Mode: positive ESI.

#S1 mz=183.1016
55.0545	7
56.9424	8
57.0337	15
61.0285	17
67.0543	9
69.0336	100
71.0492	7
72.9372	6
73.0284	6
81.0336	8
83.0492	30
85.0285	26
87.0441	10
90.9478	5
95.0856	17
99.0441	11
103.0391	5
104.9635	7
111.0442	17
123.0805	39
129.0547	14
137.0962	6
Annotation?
Ion C10H15O3+, likely [M+H]+ of C10H14O3; structure open. The spectrum may be mixed. Eluted at 5.1 min. Energy setting: 60.
Fragment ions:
137.0962 C9H13O+ (loss of CH2O2)
129.0547 C6H9O3+ (loss of C4H6)
123.0805 C8H11O+ (loss of C2H4O2)
111.0442 C6H7O2+ (loss of C4H8O)
103.0391 C4H7O3+ (loss of C6H8)
99.0441 C5H7O2+ (loss of C5H8O)
95.0856 C7H11+ (loss of C3H4O3)
87.0441 C4H7O2+ (loss of C6H8O)
85.0285 C4H5O2+ (loss of C6H10O)
83.0492 C5H7O+
81.0336 C5H5O+
73.0284 C3H5O2+
71.0492 C4H7O+
69.0336 C4H5O+
67.0543 C5H7+
61.0285 C2H5O2+
57.0337 C3H5O+
55.0545 C4H7+

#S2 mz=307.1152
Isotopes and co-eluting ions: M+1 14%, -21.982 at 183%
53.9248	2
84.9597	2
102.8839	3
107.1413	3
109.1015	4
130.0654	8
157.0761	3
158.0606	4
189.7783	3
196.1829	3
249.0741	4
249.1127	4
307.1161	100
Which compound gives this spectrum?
Low-mass fragments fit 157.0761 C10H9N2+, 130.0654 C9H8N+, 109.1015 C8H13+. Commonly read as 130.0654 (indole methylene), though other structures fit. Formula: undetermined. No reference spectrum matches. Eluted at 5.1 min. Energy setting: 60.

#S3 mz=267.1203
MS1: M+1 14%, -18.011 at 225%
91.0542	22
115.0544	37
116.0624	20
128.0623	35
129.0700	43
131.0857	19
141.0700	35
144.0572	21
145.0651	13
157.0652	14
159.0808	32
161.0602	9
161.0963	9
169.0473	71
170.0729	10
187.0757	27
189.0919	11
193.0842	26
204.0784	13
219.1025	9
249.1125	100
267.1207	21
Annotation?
Ion C12H20NaO5+, likely [M+Na]+ of C12H20O5; structure open. This scan alone may not settle the call. Eluted at 5.1 min. Energy setting: 60.
Fragment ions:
267.1207 C12H20NaO5+ precursor
193.0842 C9H14NaO3+ (loss of C3H6O2)
189.0919 C12H13O2+ (loss of H7NaO3)
169.0473 C6H10NaO4+ (loss of C6H10O)
161.0963 C11H13O+
161.0602 C10H9O2+
159.0808 C11H11O+
157.0652 C11H9O+
145.0651 C10H9O+
144.0572 C10H8O+•
141.0700 C11H9+
131.0857 C10H11+
129.0700 C10H9+
128.0623 C10H8+•
116.0624 C9H8+•
115.0544 C9H7+
91.0542 C7H7+

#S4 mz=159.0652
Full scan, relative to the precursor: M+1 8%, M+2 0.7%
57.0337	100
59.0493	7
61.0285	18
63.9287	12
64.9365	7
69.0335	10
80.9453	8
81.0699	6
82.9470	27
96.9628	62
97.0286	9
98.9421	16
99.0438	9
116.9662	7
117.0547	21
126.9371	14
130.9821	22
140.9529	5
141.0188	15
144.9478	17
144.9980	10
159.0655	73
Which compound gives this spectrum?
Best ion formula, uncertain: C7H11O4+. Possibly formed in the source. Eluted at 5.1 min. Energy setting: 60.

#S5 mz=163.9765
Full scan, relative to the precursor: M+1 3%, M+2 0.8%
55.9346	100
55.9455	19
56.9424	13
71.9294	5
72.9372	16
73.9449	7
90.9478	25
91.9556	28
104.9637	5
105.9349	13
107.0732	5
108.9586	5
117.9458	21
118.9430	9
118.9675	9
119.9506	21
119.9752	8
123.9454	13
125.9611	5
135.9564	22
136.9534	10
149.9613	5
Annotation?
Reads as inorganic or metal-containing ion. Eluted at 4.9 min. Energy setting: 60.

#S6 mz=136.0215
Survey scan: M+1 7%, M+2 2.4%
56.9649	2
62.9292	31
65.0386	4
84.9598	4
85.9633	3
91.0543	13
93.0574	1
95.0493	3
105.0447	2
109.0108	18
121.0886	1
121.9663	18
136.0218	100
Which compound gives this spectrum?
Best ion formula, uncertain: C7H6NS+. Eluted at 5.0 min. Energy setting: 60.

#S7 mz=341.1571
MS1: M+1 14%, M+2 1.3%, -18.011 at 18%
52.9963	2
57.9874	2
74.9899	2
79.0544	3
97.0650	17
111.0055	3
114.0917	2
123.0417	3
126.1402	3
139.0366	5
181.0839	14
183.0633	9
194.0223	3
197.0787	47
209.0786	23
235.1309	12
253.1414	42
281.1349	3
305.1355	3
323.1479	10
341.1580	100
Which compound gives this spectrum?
Best ion formula, uncertain: C15H26NaO7+. Eluted at 5.1 min. Energy setting: 60.
Fragment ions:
341.1580 C15H26NaO7+ precursor
253.1414 C12H22NaO4+ (loss of C3H4O3)
235.1309 C12H20NaO3+
209.0786 C9H14NaO4+
197.0787 C8H14NaO4+
183.0633 C7H12NaO4+
181.0839 C8H14NaO3+
139.0366 C5H8NaO3+
123.0417 C5H8NaO2+
111.0055 C3H4NaO3+
97.0650 C6H9O+
79.0544 C6H7+

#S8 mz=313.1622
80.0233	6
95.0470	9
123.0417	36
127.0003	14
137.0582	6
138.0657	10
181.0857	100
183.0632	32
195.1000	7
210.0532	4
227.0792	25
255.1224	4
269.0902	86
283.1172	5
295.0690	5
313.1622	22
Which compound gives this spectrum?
Ion C14H26NaO6+, likely [M+Na]+ of C14H26O6; structure open. Much of the strong signal is not assigned to this ion. The spectrum may be mixed. Eluted at 5.0 min. Energy setting: 60.

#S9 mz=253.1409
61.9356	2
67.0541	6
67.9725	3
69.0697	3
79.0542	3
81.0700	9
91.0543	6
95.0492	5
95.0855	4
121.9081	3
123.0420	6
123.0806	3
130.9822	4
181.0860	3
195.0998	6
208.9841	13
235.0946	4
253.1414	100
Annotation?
Best ion formula, uncertain: C12H22NaO4+. The call may need more than this one scan. The spectrum may be mixed. Eluted at 5.0 min. Energy setting: 60.
Fragment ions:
253.1414 C12H22NaO4+ precursor
195.0998 C9H16NaO3+ (loss of C3H6O)
123.0806 C8H11O+
123.0420 C5H8NaO2+
95.0855 C7H11+
95.0492 C6H7O+
91.0543 C7H7+
81.0700 C6H9+
79.0542 C6H7+
69.0697 C5H9+
67.0541 C5H7+

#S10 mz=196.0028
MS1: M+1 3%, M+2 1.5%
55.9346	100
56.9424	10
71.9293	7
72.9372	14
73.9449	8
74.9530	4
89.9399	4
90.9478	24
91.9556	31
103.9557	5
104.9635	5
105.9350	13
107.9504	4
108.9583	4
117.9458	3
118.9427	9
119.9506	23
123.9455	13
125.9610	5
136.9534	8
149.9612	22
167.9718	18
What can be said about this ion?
Reads as inorganic or metal-containing ion. Eluted at 4.9 min. Energy setting: 60.

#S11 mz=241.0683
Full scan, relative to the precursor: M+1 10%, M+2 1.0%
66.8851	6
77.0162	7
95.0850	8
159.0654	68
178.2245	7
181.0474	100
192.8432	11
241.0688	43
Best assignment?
[M+Na]+ of C9H14O6, probably triacetin, CC(=O)OCC(COC(C)=O)OC(C)=O. Class: Glycerolipids. Eluted at 5.0 min. Energy setting: 60.
Fragment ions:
241.0688 C9H14NaO6+ precursor
181.0474 C7H10NaO4+ (loss of C2H4O2)
159.0654 C7H11O4+ (loss of C2H3NaO2)
95.0850 C7H11+
Ranked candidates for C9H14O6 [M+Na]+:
triacetin, CC(=O)OCC(COC(C)=O)OC(C)=O (0.88)
something else (0.12)

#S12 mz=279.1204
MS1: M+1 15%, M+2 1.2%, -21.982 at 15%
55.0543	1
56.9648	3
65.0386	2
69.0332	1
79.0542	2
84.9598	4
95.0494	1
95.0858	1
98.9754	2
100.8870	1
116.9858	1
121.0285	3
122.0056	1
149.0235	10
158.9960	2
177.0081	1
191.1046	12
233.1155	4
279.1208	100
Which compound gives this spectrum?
Best ion formula, uncertain: C13H20NaO5+. Another ion of the same compound would help confirm this. Eluted at 5.0 min. Energy setting: 60.
Fragment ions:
279.1208 C13H20NaO5+ precursor
233.1155 C12H18NaO3+ (loss of CH2O2)
191.1046 C10H16NaO2+ (loss of C3H4O3)
149.0235 C8H5O3+
121.0285 C7H5O2+
95.0858 C7H11+
95.0494 C6H7O+
79.0542 C6H7+
69.0332 C4H5O+
65.0386 C5H5+
55.0543 C4H7+

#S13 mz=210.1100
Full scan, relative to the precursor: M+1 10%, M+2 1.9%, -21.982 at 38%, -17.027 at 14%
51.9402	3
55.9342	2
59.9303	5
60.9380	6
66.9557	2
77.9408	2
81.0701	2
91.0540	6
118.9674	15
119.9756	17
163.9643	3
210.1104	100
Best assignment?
The ion is C9H17NNaO3+. Another ion of the same compound would help confirm this. Eluted at 5.0 min. Energy setting: 60.

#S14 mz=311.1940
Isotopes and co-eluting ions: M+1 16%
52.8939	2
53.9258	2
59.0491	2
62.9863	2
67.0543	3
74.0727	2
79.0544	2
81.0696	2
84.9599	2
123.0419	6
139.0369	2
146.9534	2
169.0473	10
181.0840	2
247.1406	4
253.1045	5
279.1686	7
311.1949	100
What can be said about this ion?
Mass differences fit CH4O to 279.1686. Low-mass fragments fit 81.0696 C6H9+, 79.0544 C6H7+, 67.0543 C5H7+, 59.0491 C3H7O+. Formula candidates: C14H28N2NaO4+ (score 0.11, explains 63%). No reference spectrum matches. Eluted at 5.0 min. Energy setting: 60.

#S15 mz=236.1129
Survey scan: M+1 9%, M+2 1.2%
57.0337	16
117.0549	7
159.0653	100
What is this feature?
[M+NH4]+ of C9H14O6, probably triacetin, CC(=O)OCC(COC(C)=O)OC(C)=O. Eluted at 5.1 min. Energy setting: 60.
Fragment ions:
159.0653 C7H11O4+ (loss of C2H7NO2)
117.0549 C5H9O3+
57.0337 C3H5O+
Ranked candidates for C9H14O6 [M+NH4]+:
triacetin, CC(=O)OCC(COC(C)=O)OC(C)=O (0.79)
something else (0.21)

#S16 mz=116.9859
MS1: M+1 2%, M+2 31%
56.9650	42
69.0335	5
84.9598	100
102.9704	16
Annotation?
Reads as inorganic or metal-containing ion. Eluted at 4.9 min. Energy setting: 60.

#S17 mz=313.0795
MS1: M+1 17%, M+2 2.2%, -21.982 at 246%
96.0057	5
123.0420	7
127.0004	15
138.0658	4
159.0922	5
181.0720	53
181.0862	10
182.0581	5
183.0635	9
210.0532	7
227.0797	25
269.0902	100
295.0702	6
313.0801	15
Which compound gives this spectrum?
[M+Na]+ of C14H14N2O5; best candidate, uncertain: Malonyltryptophan, O=C(O)CC(=O)NC(Cc1c[nH]c2ccccc12)C(=O)O. Eluted at 5.0 min. Energy setting: 60.
Fragment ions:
313.0801 C14H14N2NaO5+ precursor
295.0702 C14H12N2NaO4+ (loss of H2O)
269.0902 C13H14N2NaO3+ (loss of CO2)
227.0797 C11H12N2NaO2+ (loss of C3H2O3)
210.0532 C11H9NNaO2+
182.0581 C10H9NNaO+
181.0862 C10H13O3+
159.0922 C10H11N2+
127.0004 C3H4NaO4+
123.0420 C5H8NaO2+
96.0057 C2H3NNaO2+
Ranked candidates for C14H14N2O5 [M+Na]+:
Malonyltryptophan, O=C(O)CC(=O)NC(Cc1c[nH]c2ccccc12)C(=O)O (0.59)
something else (0.41)

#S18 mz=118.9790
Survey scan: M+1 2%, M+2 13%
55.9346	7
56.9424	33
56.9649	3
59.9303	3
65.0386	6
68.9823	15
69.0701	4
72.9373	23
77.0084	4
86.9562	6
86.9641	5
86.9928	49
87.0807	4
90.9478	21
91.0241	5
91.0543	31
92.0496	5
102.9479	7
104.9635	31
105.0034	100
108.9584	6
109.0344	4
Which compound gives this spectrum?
Mass differences fit C2H4 to 90.9478, C2H6O to 72.9373. Formula: undetermined. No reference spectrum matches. Eluted at 5.0 min. Energy setting: 60.

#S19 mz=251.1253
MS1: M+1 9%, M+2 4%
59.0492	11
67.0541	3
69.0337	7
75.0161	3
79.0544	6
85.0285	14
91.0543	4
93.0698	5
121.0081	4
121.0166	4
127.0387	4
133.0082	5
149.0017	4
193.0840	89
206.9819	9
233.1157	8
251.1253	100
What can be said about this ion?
Best ion formula, uncertain: C12H20NaO4+. This scan alone may not settle the call. Eluted at 5.0 min. Energy setting: 60.
Fragment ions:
251.1253 C12H20NaO4+ precursor
233.1157 C12H18NaO3+ (loss of H2O)
193.0840 C9H14NaO3+ (loss of C3H6O)
127.0387 C6H7O3+
93.0698 C7H9+
91.0543 C7H7+
85.0285 C4H5O2+
79.0544 C6H7+
69.0337 C4H5O+
59.0492 C3H7O+

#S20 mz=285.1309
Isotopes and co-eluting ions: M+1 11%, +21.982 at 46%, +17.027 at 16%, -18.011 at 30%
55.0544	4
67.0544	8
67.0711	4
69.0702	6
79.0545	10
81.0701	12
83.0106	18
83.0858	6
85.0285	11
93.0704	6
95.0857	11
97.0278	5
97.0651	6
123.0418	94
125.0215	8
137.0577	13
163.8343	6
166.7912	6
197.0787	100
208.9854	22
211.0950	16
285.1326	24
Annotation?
Ion C12H22NaO6+, likely [M+Na]+ of C12H22O6; structure open. Eluted at 5.1 min. Energy setting: 60.
Fragment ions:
285.1326 C12H22NaO6+ precursor
211.0950 C9H16NaO4+ (loss of C3H6O2)
197.0787 C8H14NaO4+ (loss of C4H8O2)
137.0577 C6H10NaO2+
125.0215 C4H6NaO3+
123.0418 C5H8NaO2+
97.0651 C6H9O+
97.0278 C5H5O2+
95.0857 C7H11+
93.0704 C7H9+
85.0285 C4H5O2+
83.0858 C6H11+
83.0106 C2H4NaO2+
81.0701 C6H9+
79.0545 C6H7+
69.0702 C5H9+
67.0544 C5H7+
55.0544 C4H7+

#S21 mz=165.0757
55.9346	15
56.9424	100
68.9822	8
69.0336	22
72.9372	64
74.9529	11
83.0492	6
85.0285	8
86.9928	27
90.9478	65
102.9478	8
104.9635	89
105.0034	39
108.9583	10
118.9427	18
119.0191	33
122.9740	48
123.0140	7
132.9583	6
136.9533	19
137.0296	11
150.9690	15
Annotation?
Ion C6H13O5+, likely [M+H]+ of C6H12O5; structure open. Much of the strong signal is not assigned to this ion. The spectrum may be mixed. Eluted at 5.0 min. Energy setting: 60.

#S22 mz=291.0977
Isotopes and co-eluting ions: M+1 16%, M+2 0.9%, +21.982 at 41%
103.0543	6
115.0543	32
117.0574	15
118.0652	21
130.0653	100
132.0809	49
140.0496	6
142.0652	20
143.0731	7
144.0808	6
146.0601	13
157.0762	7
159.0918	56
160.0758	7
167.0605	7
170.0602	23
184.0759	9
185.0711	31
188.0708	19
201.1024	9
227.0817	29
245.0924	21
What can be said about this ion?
[M+H]+ of C14H14N2O5; best candidate, uncertain: Malonyltryptophan, O=C(O)CC(=O)NC(Cc1c[nH]c2ccccc12)C(=O)O. Eluted at 5.0 min. Energy setting: 60.
Fragment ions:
245.0924 C13H13N2O3+ (loss of CH2O2)
227.0817 C13H11N2O2+ (loss of CH2O2 + H2O)
201.1024 C12H13N2O+ (loss of C2H2O4)
188.0708 C11H10NO2+
185.0711 C11H9N2O+
184.0759 C12H10NO+
170.0602 C11H8NO+
167.0605 C11H7N2+
160.0758 C10H10NO+
159.0918 C10H11N2+
157.0762 C10H9N2+
146.0601 C9H8NO+
144.0808 C10H10N+
142.0652 C10H8N+
140.0496 C10H6N+
132.0809 C9H10N+
130.0653 C9H8N+
118.0652 C8H8N+
117.0574 C8H7N+•
115.0543 C9H7+
103.0543 C8H7+
Ranked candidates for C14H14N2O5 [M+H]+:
Malonyltryptophan, O=C(O)CC(=O)NC(Cc1c[nH]c2ccccc12)C(=O)O (0.66)
something else (0.34)

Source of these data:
Organism: Cormus domestica
Mass spectrometer: Thermo Q Exactive Orbitrap
Time: T1 (harvest ripening stage 1)
Method: positive mode, data-dependent top5 MS2
Material: fruit
Extract: ethanol:water 4:1
Run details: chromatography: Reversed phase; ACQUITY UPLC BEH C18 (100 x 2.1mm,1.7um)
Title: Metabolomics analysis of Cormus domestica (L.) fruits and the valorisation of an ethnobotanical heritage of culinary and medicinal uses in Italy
